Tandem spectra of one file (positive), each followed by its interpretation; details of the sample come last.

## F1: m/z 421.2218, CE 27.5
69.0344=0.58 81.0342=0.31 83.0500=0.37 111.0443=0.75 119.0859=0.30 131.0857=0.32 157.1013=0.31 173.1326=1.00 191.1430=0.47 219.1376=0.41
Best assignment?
Tentative composition C23H33O7+. (p = 0.87).
Fragment ions: 69.0344: C4H5O+; 81.0342: C5H5O+; 83.0500: C5H7O+; 111.0443: C6H7O2+; 119.0859: C9H11+; 131.0857: C10H11+; 157.1013: C12H13+; 173.1326: C13H17+; 191.1430: C13H19O+; 219.1376: C14H19O2+

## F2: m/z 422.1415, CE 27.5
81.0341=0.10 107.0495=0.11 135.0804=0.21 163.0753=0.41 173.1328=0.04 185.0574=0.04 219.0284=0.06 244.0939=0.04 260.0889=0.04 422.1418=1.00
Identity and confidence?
Neutral losses: C6H10O5 to 260.0889. Low-mass fragments fit 173.1328 C13H17+, 135.0804 C9H11O+, 107.0495 C7H7O+, 81.0341 C5H5O+.

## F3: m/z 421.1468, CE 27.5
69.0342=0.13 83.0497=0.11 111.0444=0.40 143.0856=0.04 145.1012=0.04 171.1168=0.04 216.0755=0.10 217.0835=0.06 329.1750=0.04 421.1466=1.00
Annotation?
C19H26NaO9+; most likely C19H26O9 as [M+Na]+. No structure assigned. (p = 0.81).
Fragment ions: 69.0342: C4H5O+; 83.0497: C5H7O+; 111.0444: C6H7O2+; 143.0856: C11H11+; 145.1012: C11H13+; 171.1168: C13H15+; 216.0755: C11H13NaO3+•; 217.0835: C11H14NaO3+; 421.1466: precursor
Candidates for C19H26O9 [M+Na]+, with the chance of each: CC(=O)OCC12C(C=C(C)C(O)C1O)OC1C(O)C(OC(C)=O)C2(C)C12CO2 (20%); none of these (80%)

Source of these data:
Organism listed for the study: Scutellaria barbata
Mass spectrometer: Q Exactive
Dataset: Reference metabolome of Scutellaria barbata, several tissues, redundant spectra removed
